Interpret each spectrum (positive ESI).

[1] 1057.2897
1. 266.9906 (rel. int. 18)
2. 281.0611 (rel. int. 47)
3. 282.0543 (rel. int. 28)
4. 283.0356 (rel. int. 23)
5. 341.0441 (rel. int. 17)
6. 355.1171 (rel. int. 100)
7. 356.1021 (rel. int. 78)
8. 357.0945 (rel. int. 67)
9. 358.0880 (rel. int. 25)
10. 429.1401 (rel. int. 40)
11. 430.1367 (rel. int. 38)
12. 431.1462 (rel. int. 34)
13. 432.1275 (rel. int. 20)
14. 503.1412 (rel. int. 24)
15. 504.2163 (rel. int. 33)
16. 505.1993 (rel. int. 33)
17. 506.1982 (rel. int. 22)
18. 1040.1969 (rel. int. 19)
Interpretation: Reads as siloxane background ion. This scan alone may not settle the call. (p = 0.93). RT = 68.3 min

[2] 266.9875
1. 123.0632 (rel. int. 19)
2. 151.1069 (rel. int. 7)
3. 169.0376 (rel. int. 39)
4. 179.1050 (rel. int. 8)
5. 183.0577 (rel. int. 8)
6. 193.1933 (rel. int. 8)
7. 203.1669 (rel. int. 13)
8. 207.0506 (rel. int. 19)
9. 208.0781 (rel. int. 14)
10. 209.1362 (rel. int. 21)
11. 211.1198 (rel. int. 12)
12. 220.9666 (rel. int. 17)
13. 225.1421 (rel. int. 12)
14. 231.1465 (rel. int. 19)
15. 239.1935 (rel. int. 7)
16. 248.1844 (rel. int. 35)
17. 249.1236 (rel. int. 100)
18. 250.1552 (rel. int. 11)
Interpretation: Reads as inorganic or metal-containing ion. This scan alone may not settle the call. (p = 0.78). RT = 68.5 min

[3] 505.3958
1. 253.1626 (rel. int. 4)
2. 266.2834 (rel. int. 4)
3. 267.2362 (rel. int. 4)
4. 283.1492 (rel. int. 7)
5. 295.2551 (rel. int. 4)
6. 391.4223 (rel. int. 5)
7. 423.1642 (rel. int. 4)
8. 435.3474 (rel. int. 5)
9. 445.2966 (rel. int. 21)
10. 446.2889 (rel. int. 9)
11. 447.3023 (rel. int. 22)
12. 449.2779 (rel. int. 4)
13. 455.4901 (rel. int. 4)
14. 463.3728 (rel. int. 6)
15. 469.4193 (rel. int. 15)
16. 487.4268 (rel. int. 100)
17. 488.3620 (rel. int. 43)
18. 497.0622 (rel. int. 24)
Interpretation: Tentative composition C30H53N2O4+. This scan alone may not settle the call. RT = 68.6 min

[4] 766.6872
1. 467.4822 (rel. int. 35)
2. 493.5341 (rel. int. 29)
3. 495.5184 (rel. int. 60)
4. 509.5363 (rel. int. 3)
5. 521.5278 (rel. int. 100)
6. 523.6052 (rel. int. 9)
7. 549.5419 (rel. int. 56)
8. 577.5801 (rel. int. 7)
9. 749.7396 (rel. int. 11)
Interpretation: Likely formula C47H88O6 ([M+NH4]+, ion C47H92NO6+). This scan alone may not settle the call. (p = 0.93). RT = 68.7 min.
Peak formulas, by exact mass: 521.5278: C35H69O2+; 493.5341: C34H69O+; 467.4822: C31H63O2+

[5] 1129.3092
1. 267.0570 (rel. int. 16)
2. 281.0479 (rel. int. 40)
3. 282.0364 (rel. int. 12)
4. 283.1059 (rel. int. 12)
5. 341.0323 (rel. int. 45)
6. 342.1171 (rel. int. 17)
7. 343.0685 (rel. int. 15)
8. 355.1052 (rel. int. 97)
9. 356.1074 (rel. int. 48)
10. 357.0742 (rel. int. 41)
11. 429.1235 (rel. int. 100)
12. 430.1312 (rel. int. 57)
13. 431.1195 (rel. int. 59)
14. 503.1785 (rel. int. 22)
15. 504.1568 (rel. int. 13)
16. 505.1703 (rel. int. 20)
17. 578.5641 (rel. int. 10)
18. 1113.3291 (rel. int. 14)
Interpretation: Reads as siloxane background ion. This scan alone may not settle the call. (p = 0.93). RT = 69.0 min

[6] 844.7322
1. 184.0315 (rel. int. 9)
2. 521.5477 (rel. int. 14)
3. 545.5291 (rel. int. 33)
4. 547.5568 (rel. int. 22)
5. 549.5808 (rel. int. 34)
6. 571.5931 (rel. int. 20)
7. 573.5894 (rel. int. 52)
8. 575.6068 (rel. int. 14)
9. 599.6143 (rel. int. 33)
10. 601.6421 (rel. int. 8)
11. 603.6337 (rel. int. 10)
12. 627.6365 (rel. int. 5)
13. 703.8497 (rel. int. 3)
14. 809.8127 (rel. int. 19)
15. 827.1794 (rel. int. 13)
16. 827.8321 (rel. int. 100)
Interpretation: Tentative composition C53H98NO6+. RT = 69.3 min

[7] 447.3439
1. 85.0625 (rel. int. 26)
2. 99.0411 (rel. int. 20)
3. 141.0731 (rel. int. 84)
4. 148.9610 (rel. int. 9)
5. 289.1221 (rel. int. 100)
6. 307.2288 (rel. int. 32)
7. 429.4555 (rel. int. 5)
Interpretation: Tentative composition C28H47O4+. This scan alone may not settle the call. Much of the strong signal is not assigned to this ion. RT = 69.5 min

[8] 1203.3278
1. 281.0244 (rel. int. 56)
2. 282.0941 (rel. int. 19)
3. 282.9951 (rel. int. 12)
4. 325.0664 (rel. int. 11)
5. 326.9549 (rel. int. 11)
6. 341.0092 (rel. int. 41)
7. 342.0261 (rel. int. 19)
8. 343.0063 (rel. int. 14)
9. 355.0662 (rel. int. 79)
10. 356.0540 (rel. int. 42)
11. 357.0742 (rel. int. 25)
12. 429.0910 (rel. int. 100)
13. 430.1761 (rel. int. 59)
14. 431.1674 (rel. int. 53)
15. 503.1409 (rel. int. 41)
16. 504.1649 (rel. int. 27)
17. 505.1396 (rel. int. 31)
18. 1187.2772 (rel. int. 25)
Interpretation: Reads as siloxane background ion. This scan alone may not settle the call. (p = 0.93). RT = 69.6 min

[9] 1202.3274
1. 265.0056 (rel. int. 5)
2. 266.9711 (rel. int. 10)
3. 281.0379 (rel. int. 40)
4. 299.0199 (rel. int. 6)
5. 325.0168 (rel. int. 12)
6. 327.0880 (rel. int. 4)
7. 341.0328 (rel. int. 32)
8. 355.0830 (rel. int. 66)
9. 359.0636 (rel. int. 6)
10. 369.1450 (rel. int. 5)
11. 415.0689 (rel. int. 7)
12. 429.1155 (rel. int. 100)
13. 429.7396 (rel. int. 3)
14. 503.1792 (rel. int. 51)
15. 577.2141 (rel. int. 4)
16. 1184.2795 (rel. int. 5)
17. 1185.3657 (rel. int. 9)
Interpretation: Reads as siloxane background ion. This scan alone may not settle the call. (p = 0.93). RT = 69.6 min

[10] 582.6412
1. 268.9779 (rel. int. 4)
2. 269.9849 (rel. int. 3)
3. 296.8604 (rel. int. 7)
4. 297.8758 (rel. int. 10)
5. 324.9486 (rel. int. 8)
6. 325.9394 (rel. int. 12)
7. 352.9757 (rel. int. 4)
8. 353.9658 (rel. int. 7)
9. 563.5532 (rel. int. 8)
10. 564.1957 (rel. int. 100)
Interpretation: Reads as inorganic or metal-containing ion. (p = 0.65). RT = 69.8 min

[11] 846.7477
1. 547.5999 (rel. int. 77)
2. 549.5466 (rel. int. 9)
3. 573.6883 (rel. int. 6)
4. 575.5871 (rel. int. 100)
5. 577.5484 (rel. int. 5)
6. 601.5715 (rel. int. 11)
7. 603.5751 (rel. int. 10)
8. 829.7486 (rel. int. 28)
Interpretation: Ion formula C53H100NO6+; adduct and structure open. This scan alone may not settle the call. RT = 69.8 min

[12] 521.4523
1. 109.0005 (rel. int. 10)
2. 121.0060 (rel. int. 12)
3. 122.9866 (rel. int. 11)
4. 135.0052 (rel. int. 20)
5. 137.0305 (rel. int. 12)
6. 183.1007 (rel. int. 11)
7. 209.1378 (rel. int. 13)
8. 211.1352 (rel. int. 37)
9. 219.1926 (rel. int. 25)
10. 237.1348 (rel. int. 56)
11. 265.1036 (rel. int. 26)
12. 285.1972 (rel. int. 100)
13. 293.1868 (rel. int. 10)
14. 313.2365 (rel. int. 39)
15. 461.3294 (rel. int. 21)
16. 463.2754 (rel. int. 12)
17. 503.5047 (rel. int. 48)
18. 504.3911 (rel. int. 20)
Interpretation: Ion formula C33H61O4+; adduct and structure open. This scan alone may not settle the call. RT = 69.9 min

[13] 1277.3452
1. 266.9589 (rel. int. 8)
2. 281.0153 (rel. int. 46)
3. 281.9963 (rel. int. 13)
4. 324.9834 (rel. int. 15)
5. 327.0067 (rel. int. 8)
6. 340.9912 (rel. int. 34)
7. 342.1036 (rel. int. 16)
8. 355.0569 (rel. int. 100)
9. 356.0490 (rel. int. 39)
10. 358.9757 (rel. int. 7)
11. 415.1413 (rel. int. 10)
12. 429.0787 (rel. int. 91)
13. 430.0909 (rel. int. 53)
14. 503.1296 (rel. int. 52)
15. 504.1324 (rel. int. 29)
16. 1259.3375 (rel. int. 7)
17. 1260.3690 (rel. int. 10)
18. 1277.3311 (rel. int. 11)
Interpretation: Reads as siloxane background ion. This scan alone may not settle the call. (p = 0.93). RT = 70.1 min

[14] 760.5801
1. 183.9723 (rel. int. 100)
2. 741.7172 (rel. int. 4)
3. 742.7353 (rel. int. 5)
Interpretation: Tentative composition C42H83NO8P+. This scan alone may not settle the call. Much of the strong signal is not assigned to this ion. RT = 70.1 min

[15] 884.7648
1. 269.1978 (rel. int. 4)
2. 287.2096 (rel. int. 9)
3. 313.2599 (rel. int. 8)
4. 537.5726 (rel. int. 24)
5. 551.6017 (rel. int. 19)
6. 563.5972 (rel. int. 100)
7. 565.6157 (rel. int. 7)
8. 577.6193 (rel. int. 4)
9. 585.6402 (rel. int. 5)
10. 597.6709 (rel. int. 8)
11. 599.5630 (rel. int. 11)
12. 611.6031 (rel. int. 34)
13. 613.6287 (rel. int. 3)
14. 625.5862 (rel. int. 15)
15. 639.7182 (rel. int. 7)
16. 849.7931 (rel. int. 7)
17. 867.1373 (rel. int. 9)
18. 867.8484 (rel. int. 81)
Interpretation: Tentative composition C56H102NO6+. RT = 70.2 min

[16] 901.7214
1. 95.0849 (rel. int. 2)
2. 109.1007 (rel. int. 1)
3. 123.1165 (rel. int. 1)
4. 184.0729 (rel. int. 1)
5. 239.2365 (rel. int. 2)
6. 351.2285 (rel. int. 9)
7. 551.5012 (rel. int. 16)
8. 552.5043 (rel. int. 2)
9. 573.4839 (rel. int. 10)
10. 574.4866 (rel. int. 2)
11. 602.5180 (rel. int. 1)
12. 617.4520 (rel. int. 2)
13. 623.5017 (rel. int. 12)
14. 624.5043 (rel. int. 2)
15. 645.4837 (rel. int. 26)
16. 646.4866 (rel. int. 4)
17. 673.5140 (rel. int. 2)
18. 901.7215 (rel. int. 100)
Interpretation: Tentative composition C57H98NaO6+. RT = 70.3 min.
Peak formulas, by exact mass: 901.7215: C57H98NaO6+ (precursor); 673.5140: C43H70NaO4+; 645.4837: C41H66NaO4+; 617.4520: C39H62NaO4+; 351.2285: C22H32NaO2+; 239.2365: C16H31O+; 109.1007: C8H13+; 95.0849: C7H11+

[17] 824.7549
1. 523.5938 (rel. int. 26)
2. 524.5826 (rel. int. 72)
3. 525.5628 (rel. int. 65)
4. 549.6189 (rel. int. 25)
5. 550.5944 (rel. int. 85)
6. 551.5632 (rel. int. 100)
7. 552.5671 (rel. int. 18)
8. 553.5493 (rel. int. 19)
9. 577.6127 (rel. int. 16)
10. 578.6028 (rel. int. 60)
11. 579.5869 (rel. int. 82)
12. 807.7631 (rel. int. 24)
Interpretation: Tentative composition C51H100NO6+. What was isolated is the M+2 isotope of that ion. RT = 70.5 min

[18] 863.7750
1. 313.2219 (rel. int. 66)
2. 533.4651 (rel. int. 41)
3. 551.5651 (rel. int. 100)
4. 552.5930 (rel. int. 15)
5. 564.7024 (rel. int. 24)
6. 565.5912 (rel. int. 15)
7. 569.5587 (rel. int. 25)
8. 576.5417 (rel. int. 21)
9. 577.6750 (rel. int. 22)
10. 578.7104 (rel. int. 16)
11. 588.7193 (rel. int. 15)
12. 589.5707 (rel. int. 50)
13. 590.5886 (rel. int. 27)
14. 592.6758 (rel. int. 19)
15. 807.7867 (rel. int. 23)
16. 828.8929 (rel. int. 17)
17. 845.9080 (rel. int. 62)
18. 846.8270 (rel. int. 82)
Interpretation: Tentative composition C53H103N2O6+. This ion alone may not settle the call. RT = 70.5 min

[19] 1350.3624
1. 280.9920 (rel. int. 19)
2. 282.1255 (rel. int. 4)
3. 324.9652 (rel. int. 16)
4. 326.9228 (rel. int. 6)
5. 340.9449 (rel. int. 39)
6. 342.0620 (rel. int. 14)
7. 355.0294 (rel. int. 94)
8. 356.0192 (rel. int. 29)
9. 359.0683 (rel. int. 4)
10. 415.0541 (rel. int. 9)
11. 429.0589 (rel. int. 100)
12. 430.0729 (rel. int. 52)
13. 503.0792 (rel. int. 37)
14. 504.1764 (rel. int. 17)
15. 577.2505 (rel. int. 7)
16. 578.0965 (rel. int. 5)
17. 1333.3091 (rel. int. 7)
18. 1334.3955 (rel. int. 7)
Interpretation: Reads as siloxane background ion. This scan alone may not settle the call. (p = 0.93). RT = 70.6 min

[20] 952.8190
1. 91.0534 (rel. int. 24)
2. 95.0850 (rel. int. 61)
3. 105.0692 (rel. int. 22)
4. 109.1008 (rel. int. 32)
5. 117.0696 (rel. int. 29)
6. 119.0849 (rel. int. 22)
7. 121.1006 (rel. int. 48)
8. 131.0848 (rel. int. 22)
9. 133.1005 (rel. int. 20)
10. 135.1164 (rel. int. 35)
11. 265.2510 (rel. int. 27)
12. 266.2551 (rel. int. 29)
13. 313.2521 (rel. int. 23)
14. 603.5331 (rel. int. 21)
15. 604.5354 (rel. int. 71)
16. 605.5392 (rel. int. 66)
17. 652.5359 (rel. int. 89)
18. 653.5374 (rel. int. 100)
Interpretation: Ion formula C61H108NO6+; adduct and structure open. What was isolated is the M+2 isotope of that ion. (p = 0.95). RT = 70.7 min

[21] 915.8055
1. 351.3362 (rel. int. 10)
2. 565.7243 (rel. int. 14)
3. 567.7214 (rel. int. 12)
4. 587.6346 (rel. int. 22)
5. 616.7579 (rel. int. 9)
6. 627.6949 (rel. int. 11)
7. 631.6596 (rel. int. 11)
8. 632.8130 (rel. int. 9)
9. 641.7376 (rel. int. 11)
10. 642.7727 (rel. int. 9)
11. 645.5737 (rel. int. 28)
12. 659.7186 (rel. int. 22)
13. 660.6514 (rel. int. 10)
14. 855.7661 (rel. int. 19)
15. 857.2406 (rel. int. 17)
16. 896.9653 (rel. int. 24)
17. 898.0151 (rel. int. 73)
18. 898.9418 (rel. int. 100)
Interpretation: Tentative composition C57H107N2O6+. This ion alone may not settle the call. RT = 70.7 min

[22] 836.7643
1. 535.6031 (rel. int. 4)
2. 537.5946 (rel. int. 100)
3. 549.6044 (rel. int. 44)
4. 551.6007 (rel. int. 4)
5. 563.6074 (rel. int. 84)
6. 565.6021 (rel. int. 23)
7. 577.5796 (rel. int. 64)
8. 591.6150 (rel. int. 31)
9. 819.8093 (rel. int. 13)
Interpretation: Ion formula C52H102NO6+; adduct and structure open. This scan alone may not settle the call. RT = 70.8 min

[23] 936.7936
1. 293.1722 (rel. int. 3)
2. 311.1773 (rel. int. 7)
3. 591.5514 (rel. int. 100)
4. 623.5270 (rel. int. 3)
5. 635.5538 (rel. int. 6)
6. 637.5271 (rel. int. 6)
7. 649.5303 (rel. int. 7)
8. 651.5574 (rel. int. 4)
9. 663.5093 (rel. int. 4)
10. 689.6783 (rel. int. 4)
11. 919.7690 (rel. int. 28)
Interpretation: Ion formula C60H106NO6+; adduct and structure open. This scan alone may not settle the call. RT = 70.8 min

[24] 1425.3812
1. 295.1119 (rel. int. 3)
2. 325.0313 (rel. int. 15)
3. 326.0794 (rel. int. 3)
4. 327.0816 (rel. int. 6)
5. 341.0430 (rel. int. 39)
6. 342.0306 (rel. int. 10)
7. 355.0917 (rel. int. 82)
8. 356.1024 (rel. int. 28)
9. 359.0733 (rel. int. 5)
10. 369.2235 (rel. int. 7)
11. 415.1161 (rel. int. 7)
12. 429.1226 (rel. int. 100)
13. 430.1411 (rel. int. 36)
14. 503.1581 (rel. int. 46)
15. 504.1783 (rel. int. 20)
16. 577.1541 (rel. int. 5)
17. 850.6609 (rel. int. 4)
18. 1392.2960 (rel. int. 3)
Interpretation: Reads as siloxane background ion. This scan alone may not settle the call. (p = 0.93). RT = 70.9 min

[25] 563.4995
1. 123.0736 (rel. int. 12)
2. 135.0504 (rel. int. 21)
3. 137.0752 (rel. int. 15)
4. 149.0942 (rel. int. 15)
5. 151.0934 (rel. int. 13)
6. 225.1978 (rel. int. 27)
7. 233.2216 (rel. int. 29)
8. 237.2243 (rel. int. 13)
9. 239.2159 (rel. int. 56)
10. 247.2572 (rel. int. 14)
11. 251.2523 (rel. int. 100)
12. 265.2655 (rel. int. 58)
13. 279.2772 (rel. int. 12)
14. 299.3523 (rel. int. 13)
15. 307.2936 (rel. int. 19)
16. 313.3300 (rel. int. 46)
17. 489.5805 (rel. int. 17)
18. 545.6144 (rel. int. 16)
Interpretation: Ion formula C36H67O4+; adduct and structure open. This scan alone may not settle the call. RT = 71.0 min

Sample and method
Organism: Homo sapiens
Acquired on: LTQ Orbitrap Velos
Sample: material: Calu-3 2B4 cells; time: 0 hours; treatment: MERS-CoV delta35 mutant infection; method: lipidomics, positive mode
Study: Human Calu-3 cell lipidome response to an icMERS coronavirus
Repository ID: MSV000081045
